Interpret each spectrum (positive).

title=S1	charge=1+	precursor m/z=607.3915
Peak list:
95.006|5
96.089|6
109.015|6
125.908|5
148.038|6
148.059|10
148.064|10
148.070|16
148.075|17
148.081|28
148.086|18
148.092|16
148.097|11
148.102|6
148.107|6
148.117|5
231.102|7
269.756|5
298.699|6
298.986|6
327.078|30 "C18H16O4P+"
374.859|6
397.157|23 "C23H26O4P+"
427.225|7
439.203|8 "C26H32O4P+"
463.496|6
467.235|51 "C28H36O4P+"
495.267|10 "C30H40O4P+"
529.211|6
537.313|100 "C33H46O4P+ (C5H10 lost)"
551.330|9 "C34H48O4P+ (C4H8 lost)"
560.855|7
607.391|66 "precursor"
ID: C38H56O4P+; most likely C38H55O4P as [M+H]+. No structure assigned. Estimated probability 0.85. tR 1126 s.

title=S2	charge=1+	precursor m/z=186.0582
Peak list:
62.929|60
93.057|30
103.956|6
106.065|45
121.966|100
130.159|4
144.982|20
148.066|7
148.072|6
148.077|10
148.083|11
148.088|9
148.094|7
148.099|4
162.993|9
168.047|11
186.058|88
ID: Reads as metal adduct ion. Estimated probability 0.51. tR 1060 s.

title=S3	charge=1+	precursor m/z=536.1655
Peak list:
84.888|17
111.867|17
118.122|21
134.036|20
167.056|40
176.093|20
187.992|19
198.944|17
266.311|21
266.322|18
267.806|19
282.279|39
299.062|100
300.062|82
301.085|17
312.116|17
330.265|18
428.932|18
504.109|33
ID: Reads as siloxane background ion. A better scan would help confirm this. Estimated probability 0.93. tR 1099 s.

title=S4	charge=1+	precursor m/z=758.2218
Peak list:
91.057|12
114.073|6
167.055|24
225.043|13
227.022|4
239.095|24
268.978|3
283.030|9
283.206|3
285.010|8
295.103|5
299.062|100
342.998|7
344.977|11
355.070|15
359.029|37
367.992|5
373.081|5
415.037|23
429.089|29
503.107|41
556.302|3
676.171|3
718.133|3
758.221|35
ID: Reads as siloxane background ion. Estimated probability 0.95. tR 1096 s.

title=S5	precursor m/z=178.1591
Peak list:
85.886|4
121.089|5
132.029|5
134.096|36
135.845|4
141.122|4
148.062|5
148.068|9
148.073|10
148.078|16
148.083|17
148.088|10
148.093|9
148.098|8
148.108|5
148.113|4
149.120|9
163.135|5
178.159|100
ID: C12H20N+; most likely C12H19N as [M+H]+. No structure assigned. tR 1065 s.

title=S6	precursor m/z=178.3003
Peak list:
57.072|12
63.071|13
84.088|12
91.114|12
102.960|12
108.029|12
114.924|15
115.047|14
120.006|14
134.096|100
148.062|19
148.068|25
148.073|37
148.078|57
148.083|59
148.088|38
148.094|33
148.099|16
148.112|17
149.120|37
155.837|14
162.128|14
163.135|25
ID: No confident formula. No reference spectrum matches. tR 1060 s.

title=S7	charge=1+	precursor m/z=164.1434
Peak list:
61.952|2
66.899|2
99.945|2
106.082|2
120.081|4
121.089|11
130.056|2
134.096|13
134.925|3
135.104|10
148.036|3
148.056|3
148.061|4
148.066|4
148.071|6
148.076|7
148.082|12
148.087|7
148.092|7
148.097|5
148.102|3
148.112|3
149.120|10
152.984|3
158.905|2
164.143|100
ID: The ion is C11H18N+. A better scan would help confirm this. tR 1124 s.

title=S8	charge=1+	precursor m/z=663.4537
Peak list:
327.078|42 "C18H16O4P+"
347.746|3
366.059|3
383.141|18 "C22H24O4P+"
396.873|3
439.203|31 "C26H32O4P+"
495.266|100 "C30H40O4P+"
551.328|41 "C34H48O4P+"
583.920|3
607.391|35 "C38H56O4P+ (C4H8 lost)"
663.453|34 "precursor"
ID: Likely Tris(2,4-di-tert-butylphenyl)phosphate, CC(C)(C)c1ccc(OP(=O)(Oc2ccc(C(C)(C)C)cc2C(C)(C)C)Oc2ccc(C(C)(C)C)cc2C(C)(C)C)c(C(C)(C)C)c1 (C42H63O4P, [M+H]+). Estimated probability 0.77. tR 1092 s.
Structure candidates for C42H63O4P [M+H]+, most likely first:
  Tris(2,4-di-tert-butylphenyl)phosphate, CC(C)(C)c1ccc(OP(=O)(Oc2ccc(C(C)(C)C)cc2C(C)(C)C)Oc2ccc(C(C)(C)C)cc2C(C)(C)C)c(C(C)(C)C)c1, p=0.77
  tris(3,5-ditert-butylphenyl) phosphate, CC(C)(C)c1cc(OP(=O)(Oc2cc(C(C)(C)C)cc(C(C)(C)C)c2)Oc2cc(C(C)(C)C)cc(C(C)(C)C)c2)cc(C(C)(C)C)c1, p=0.04
  not listed, p=0.19

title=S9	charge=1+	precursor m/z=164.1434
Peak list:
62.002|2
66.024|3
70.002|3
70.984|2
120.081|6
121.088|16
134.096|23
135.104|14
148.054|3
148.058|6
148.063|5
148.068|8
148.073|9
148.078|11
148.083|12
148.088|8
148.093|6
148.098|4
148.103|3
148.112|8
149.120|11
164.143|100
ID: The ion is C11H18N+. tR 1081 s.

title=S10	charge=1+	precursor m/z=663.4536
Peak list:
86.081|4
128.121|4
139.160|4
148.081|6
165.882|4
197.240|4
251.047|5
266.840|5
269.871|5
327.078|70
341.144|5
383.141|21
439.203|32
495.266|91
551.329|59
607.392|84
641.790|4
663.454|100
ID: Tentative formulas, best first: C42H64O4P+ 0.57. Top candidate: [M+H]+ of C42H63O4P. Under C42H64O4P+: fragment formulas: 607.392 C38H56O4P+, 551.329 C34H48O4P+, 495.266 C30H40O4P+, 439.203 C26H32O4P+, 383.141 C22H24O4P+, 327.078 C18H16O4P+, 251.047 C12H12O4P+. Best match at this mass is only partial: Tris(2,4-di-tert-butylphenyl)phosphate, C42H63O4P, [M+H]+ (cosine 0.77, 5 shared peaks). tR 1114 s.

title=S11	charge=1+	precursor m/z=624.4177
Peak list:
86.889|5
131.892|5
143.061|5
156.103|6
165.188|5
183.967|5
265.752|5
271.294|6
327.078|20 "C18H16O4P+"
345.019|5
377.297|6
397.156|7 "C23H26O4P+"
467.235|24 "C28H36O4P+"
497.000|6
531.781|6
537.313|65 "C33H46O4P+ (C5H13N lost)"
539.381|6
587.734|6
590.284|6
607.391|100 "C38H56O4P+ (NH3 lost)"
622.639|6
ID: C38H59NO4P+; most likely C38H55O4P as [M+NH4]+. No structure assigned. Estimated probability 0.73. tR 1129 s.
Structure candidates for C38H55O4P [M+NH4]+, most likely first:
  CCC(C)(C)c1ccc(OP(=O)(Oc2ccccc2)Oc2ccc(C(C)(C)CC)cc2C(C)(C)CC)c(C(C)(C)CC)c1 (in silico), p=0.12
  CCC(C)(C)c1ccc(OP(=O)(Oc2ccc(C(C)(C)CC)cc2)Oc2ccc(C(C)(C)CC)cc2C(C)(C)CC)cc1 (in silico), p=0.03
  not listed, p=0.85

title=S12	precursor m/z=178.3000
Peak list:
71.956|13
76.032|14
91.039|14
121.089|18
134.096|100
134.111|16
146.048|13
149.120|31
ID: No confident formula. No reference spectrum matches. tR 1086 s.

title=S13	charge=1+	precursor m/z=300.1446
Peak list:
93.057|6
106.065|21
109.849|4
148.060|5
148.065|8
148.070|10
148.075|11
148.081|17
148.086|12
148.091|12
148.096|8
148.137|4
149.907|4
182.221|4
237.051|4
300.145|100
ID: Fragments with one fitting formula: 106.065 C7H8N+. No confident formula. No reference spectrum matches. tR 1098 s.

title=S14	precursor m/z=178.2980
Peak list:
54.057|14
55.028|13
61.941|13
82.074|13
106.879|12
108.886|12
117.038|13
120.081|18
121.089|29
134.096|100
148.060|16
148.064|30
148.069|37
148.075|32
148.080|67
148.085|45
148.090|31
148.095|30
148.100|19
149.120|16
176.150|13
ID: No confident formula. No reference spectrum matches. tR 1100 s.

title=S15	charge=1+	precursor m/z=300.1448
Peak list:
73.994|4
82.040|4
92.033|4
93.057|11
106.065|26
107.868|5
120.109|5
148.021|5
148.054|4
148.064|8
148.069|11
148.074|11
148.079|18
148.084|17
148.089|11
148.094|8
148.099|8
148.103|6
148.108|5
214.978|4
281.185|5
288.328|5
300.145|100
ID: Fragments with one fitting formula: 148.108 C5H14N3O2+, 106.065 C7H8N+, 82.040 C3H4N3+. No confident formula. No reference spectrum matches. tR 1061 s.

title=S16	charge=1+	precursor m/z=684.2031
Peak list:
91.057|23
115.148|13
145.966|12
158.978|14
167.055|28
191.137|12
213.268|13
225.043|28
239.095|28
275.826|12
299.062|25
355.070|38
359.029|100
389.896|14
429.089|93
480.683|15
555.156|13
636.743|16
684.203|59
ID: Reads as siloxane background ion. Estimated probability 0.95. tR 1084 s.

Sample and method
Organism or sample type: Escherichia coli
Mass spectrometer: Orbitrap Fusion Lumos
Preparation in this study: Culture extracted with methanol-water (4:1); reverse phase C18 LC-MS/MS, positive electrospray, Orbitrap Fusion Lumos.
Extract: methanol-water (4:1)
Material: bacterial culture
Method: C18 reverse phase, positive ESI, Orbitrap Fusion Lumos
Treatment: untreated
Strain: BL21(DE3)
Genotype: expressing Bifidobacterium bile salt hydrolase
Bile acid set: conjugated (TG)
Dataset: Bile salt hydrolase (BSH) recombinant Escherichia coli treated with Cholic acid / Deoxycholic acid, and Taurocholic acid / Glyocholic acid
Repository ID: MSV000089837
